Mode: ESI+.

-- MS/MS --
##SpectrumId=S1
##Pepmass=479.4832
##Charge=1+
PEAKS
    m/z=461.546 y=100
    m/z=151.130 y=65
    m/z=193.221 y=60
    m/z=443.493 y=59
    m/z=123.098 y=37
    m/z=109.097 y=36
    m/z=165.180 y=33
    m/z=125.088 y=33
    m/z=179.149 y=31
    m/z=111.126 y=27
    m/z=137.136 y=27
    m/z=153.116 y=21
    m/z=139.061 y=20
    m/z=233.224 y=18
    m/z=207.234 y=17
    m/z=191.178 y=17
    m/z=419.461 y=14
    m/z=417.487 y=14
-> Ion formula probably C32H63O2+. A better scan would help confirm this. Some main peaks are unassigned, so the spectrum may be mixed. Elutes at 47.5 min.

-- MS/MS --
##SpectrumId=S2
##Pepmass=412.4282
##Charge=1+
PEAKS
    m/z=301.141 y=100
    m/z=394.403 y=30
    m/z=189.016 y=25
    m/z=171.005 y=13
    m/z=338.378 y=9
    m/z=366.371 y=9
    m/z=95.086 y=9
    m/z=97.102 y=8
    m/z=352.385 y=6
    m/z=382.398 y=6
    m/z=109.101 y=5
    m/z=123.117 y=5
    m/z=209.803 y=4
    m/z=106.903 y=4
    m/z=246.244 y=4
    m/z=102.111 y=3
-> Small ions: 109.101 C8H13+, 97.102 C7H13+, 95.086 C7H11+. Elutes at 48.0 min.

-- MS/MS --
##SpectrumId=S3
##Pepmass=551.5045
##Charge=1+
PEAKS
    m/z=95.086 y=100 label=C7H11+
    m/z=109.101 y=69 label=C8H13+
    m/z=123.117 y=35 label=C9H15+
    m/z=551.506 y=30 label=C35H67O4+ (precursor)
    m/z=97.101 y=28 label=C7H13+
    m/z=239.237 y=16 label=C16H31O+
    m/z=137.132 y=15 label=C10H17+
    m/z=111.117 y=11 label=C8H15+
    m/z=151.148 y=6 label=C11H19+
    m/z=125.132 y=3
    m/z=221.226 y=3
    m/z=210.184 y=3
    m/z=140.144 y=3
    m/z=495.266 y=2
    m/z=165.164 y=2
    m/z=439.200 y=2
    m/z=93.070 y=2
    m/z=211.207 y=2
-> Composition C35H67O4+; not identified further. Class: Glycerolipids. Estimated probability 1.00. Elutes at 48.4 min.

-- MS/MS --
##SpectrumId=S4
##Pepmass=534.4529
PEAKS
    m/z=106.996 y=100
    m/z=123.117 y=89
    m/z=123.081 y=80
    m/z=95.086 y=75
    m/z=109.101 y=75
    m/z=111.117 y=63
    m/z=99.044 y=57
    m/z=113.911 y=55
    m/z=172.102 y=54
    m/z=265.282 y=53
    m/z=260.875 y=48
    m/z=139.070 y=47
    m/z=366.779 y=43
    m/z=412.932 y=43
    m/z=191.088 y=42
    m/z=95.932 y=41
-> Ion formula probably C33H60NO4+. A better scan would help confirm this. Elutes at 48.5 min.

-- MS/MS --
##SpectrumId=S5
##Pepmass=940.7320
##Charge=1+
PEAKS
    m/z=283.263 y=100 label=C18H35O2+
    m/z=227.201 y=97 label=C14H27O2+
    m/z=255.232 y=30 label=C16H31O2+
    m/z=286.990 y=2
    m/z=95.086 y=2
    m/z=109.101 y=1
    m/z=133.086 y=1
-> [M+NH4]+ of C50H98O14; a weak lead is CCCCCCCCCCCCCCCC(=O)OCCOCCOCCOCCOCCOCCOCCOCCOCCOCCOCCOC(=O)CCCCCCCCCCC or something close to it. Class: Glycerolipids. Estimated probability 0.52. Elutes at 48.7 min.
Structure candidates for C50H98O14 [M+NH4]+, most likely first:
39% CCCCCCCCCCCCCCCC(=O)OCCOCCOCCOCCOCCOCCOCCOCCOCCOCCOCCOC(=O)CCCCCCCCCCC
61% not listed

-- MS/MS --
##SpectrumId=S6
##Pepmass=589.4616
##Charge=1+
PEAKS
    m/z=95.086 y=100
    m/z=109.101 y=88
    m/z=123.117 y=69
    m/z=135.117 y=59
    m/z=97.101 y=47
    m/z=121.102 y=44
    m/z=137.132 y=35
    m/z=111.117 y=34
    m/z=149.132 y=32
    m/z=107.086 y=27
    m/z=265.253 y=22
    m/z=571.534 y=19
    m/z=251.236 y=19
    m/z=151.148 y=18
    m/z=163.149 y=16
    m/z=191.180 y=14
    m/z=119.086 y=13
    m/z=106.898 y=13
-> Small ions: 163.149 C12H19+, 151.148 C11H19+, 135.117 C10H15+, 123.117 C9H15+, 121.102 C9H13+, 119.086 C9H11+, 111.117 C8H15+, 109.101 C8H13+, 107.086 C8H11+, 97.101 C7H13+, 95.086 C7H11+. Formula candidates: C40H61O3+ 0.29; C33H66O6P+ 0.19. Elutes at 48.9 min.

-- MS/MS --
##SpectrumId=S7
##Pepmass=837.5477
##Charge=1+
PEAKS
    m/z=146.982 y=100
    m/z=569.454 y=59 label=C30H66O7P+
    m/z=547.472 y=39 label=C35H63O4+
    m/z=184.074 y=30 label=C9H12O4+•
    m/z=693.443 y=12
    m/z=227.201 y=9 label=C14H27O2+
    m/z=654.617 y=9
    m/z=752.508 y=4
    m/z=228.203 y=3
    m/z=185.077 y=3
    m/z=237.221 y=3
    m/z=207.998 y=3
    m/z=95.086 y=3
    m/z=109.101 y=3
    m/z=439.221 y=3
    m/z=135.118 y=3
    m/z=120.967 y=2
    m/z=199.878 y=2
-> Ion formula probably C43H82O13P+. This ion alone may not settle the call. Estimated probability 0.71. Elutes at 49.0 min.

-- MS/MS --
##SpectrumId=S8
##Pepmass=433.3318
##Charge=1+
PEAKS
    m/z=149.060 y=100 label=C9H9O2+
    m/z=98.984 y=40
    m/z=150.063 y=16
    m/z=121.028 y=6 label=C7H5O2+
    m/z=210.950 y=2
    m/z=208.953 y=2
    m/z=180.102 y=1
    m/z=109.101 y=1
    m/z=123.117 y=1
-> Ion formula probably C27H45O4+. A better scan would help confirm this. Estimated probability 0.70. Elutes at 49.3 min.

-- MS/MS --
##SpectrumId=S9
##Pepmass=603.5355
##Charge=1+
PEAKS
    m/z=95.086 y=100 label=C7H11+
    m/z=109.101 y=66 label=C8H13+
    m/z=121.101 y=57 label=C9H13+
    m/z=97.101 y=50 label=C7H13+
    m/z=135.117 y=47 label=C10H15+
    m/z=123.117 y=24 label=C9H15+
    m/z=111.117 y=23 label=C8H15+
    m/z=93.070 y=23 label=C7H9+
    m/z=149.133 y=22 label=C11H17+
    m/z=107.086 y=22 label=C8H11+
    m/z=265.253 y=18 label=C18H33O+
    m/z=247.243 y=11 label=C18H31+
    m/z=163.148 y=10 label=C12H19+
    m/z=137.133 y=7 label=C10H17+
    m/z=151.149 y=6 label=C11H19+
    m/z=111.081 y=5 label=C7H11O+
    m/z=113.096 y=5 label=C7H13O+
    m/z=165.164 y=5 label=C12H21+
-> Ion C39H71O4+, likely [M+H-H2O]+ of C39H72O5; structure open. Class: Glycerolipids. Estimated probability 0.88. Elutes at 49.5 min.

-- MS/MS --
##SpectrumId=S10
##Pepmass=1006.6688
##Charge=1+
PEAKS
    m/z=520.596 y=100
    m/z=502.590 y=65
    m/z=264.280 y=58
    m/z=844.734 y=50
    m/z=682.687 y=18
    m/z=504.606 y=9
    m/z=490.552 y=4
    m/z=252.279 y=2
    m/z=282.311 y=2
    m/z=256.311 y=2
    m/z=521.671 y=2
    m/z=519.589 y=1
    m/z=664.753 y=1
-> Composition C52H96NO17+; not identified further. A better scan would help confirm this. Some main peaks are unassigned, so the spectrum may be mixed. Elutes at 49.5 min.

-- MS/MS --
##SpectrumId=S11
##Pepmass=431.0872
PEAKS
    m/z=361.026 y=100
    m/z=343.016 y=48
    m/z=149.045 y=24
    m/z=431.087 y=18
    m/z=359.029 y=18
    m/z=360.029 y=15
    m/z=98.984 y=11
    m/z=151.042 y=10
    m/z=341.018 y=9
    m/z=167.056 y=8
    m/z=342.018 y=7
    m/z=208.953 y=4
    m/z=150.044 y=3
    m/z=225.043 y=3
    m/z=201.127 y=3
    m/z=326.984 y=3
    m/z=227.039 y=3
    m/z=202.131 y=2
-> Reads as metal adduct ion. Estimated probability 0.54. Elutes at 49.6 min.

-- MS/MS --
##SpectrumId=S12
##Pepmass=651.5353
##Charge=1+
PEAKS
    m/z=341.343 y=100 label=C22H45O2+
    m/z=633.653 y=30
    m/z=367.291 y=17
    m/z=595.495 y=11
    m/z=591.638 y=10
    m/z=267.299 y=10
    m/z=593.457 y=9 label=C39H61O4+ loss of C4H10
    m/z=169.103 y=9
    m/z=185.204 y=9
    m/z=173.177 y=9
    m/z=293.333 y=8
    m/z=145.179 y=8
    m/z=211.247 y=8
    m/z=171.155 y=8
    m/z=223.132 y=7 label=C13H19O3+
    m/z=201.230 y=7
    m/z=159.109 y=7
    m/z=239.291 y=7
-> Ion C43H71O4+, likely [M+H-H2O]+ of C43H72O5; structure open. Class: Glycerolipids. A better scan would help confirm this. Estimated probability 0.88. Elutes at 49.6 min.

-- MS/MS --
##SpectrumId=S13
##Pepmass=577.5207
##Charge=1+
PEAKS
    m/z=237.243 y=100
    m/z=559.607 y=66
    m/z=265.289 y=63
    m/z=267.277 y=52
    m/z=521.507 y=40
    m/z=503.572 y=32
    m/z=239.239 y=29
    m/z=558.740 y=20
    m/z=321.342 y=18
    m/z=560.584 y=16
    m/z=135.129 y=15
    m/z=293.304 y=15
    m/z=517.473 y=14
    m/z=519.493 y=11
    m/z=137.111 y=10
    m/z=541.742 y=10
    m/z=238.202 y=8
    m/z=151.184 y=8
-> Ion formula probably C37H69O4+. Elutes at 49.7 min.

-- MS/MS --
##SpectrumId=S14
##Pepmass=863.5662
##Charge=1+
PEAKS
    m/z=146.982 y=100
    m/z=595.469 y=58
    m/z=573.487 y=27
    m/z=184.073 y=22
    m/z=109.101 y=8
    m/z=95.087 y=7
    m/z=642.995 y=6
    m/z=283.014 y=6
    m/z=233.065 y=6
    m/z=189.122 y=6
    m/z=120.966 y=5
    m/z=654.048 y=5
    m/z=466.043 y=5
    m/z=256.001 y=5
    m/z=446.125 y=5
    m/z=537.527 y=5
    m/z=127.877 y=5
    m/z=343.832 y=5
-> Small ions: 109.101 C8H13+, 95.087 C7H11+. Elutes at 50.0 min.

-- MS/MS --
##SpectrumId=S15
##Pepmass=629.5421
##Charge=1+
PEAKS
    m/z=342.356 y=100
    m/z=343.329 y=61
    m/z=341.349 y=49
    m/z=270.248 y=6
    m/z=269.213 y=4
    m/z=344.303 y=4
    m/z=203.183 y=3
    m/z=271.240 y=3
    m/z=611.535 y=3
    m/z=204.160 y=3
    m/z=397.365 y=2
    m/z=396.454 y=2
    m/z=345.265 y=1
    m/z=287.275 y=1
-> Ion formula probably C41H71O4+. The selected precursor is its M+2 isotope peak. Elutes at 50.3 min.

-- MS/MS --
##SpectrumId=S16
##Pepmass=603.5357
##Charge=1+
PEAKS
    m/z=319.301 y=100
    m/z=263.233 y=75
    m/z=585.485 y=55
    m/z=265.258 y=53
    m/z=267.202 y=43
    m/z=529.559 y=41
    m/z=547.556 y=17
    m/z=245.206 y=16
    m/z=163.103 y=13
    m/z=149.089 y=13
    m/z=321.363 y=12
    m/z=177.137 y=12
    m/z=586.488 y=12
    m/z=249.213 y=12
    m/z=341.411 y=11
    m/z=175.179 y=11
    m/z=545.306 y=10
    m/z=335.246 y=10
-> Ion formula probably C39H71O4+. Elutes at 50.6 min.

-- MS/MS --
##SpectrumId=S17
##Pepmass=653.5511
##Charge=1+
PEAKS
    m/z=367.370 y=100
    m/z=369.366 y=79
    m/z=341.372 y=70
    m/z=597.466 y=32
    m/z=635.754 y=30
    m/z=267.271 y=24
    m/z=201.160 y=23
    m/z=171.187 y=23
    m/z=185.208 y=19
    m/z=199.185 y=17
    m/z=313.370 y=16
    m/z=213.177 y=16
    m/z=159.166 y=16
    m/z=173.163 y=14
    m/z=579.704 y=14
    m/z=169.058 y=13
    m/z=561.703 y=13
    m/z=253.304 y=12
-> Composition C43H73O4+; not identified further. A better scan would help confirm this. Some main peaks are unassigned, so the spectrum may be mixed. Elutes at 50.7 min.

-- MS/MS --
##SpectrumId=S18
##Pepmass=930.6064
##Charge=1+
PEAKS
    m/z=286.990 y=100
    m/z=184.074 y=19 label=C5H15NO4P+
    m/z=266.772 y=8
    m/z=106.900 y=7
    m/z=309.276 y=7
    m/z=298.714 y=7
    m/z=282.202 y=7
    m/z=187.119 y=7
    m/z=323.973 y=7 label=C8H7NO11P+
    m/z=609.483 y=6 label=C33H70O7P+
    m/z=258.852 y=6
    m/z=518.288 y=6 label=C25H45NO8P+
    m/z=363.848 y=6
    m/z=476.385 y=6 label=C26H55NO4P+
    m/z=579.617 y=6
    m/z=98.923 y=6
    m/z=228.774 y=6
    m/z=491.242 y=6
-> Ion formula probably C49H89NO13P+. This ion alone may not settle the call. Estimated probability 0.81. Elutes at 50.7 min.

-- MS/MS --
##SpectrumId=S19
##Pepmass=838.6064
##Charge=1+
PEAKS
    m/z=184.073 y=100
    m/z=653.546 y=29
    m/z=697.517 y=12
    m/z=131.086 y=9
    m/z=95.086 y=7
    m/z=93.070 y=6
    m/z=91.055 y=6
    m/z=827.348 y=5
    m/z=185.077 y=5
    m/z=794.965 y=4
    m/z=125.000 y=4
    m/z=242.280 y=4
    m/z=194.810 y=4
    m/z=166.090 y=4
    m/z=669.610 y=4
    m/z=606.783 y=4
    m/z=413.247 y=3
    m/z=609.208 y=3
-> Small ions: 131.086 C10H11+, 95.086 C7H11+, 93.070 C7H9+, 91.055 C7H7+. Elutes at 50.8 min.

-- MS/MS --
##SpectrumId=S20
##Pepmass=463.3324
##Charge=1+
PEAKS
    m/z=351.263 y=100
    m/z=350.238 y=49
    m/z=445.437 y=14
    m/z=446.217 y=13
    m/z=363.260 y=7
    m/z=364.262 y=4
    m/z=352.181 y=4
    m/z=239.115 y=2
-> Composition C30H43N2O2+; not identified further. A better scan would help confirm this. Elutes at 51.0 min.

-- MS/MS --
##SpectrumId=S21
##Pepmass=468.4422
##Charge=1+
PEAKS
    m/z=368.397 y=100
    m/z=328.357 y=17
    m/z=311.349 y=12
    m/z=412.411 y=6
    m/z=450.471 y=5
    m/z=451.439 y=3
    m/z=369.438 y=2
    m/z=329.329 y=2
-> Ion formula probably C29H58NO3+. A better scan would help confirm this. Some main peaks are unassigned, so the spectrum may be mixed. Elutes at 51.3 min.

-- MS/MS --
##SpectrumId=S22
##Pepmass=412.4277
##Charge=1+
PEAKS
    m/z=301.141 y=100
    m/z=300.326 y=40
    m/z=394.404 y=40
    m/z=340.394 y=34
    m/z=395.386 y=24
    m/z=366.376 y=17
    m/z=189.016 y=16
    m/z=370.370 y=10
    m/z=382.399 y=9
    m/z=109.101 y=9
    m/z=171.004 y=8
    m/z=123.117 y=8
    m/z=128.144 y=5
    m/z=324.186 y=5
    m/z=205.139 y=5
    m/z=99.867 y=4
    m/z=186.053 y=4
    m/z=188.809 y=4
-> Small ions: 123.117 C9H15+, 109.101 C8H13+. Elutes at 51.5 min.

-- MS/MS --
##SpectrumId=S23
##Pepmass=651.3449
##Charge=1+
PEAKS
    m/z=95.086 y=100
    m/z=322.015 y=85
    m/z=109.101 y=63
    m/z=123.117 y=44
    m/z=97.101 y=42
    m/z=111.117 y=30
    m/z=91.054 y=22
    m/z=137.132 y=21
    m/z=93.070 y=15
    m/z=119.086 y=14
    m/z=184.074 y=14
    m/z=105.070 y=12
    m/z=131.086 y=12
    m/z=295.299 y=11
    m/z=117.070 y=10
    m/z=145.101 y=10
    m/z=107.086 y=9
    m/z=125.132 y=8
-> Small ions: 145.101 C11H13+, 137.132 C10H17+, 131.086 C10H11+, 125.132 C9H17+, 123.117 C9H15+, 119.086 C9H11+, 117.070 C9H9+, 111.117 C8H15+, 109.101 C8H13+, 107.086 C8H11+, 105.070 C8H9+, 97.101 C7H13+, 95.086 C7H11+, 93.070 C7H9+, 91.054 C7H7+. Elutes at 51.6 min.

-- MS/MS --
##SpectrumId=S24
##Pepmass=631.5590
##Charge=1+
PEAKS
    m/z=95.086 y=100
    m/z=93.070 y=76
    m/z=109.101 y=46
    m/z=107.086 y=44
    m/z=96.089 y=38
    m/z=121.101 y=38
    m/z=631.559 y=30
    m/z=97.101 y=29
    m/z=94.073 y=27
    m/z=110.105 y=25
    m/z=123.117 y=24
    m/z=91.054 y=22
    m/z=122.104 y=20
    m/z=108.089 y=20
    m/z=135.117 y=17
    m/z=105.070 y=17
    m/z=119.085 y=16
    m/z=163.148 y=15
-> Small ions: 163.148 C12H19+, 135.117 C10H15+, 123.117 C9H15+, 121.101 C9H13+, 119.085 C9H11+, 109.101 C8H13+, 107.086 C8H11+, 105.070 C8H9+, 97.101 C7H13+, 95.086 C7H11+, 93.070 C7H9+, 91.054 C7H7+. Elutes at 51.8 min.

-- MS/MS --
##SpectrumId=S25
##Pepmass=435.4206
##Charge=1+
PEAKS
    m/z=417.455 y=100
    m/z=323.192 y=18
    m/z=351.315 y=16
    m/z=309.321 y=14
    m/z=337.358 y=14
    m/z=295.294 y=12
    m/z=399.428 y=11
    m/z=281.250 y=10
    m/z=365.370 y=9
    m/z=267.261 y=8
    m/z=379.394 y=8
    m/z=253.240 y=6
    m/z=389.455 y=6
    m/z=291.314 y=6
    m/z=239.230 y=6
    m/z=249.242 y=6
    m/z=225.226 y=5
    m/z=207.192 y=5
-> Composition C29H55O2+; not identified further. A better scan would help confirm this. Some main peaks are unassigned, so the spectrum may be mixed. Elutes at 51.9 min.

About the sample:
Organism: Homo sapiens
Acquired on: LTQ Orbitrap Velos
Study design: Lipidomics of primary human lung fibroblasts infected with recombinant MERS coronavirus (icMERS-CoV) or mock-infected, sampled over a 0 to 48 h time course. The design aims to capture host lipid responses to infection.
Time: 0 h
Treatment: mock infection (control)
Material: primary lung fibroblasts
Method: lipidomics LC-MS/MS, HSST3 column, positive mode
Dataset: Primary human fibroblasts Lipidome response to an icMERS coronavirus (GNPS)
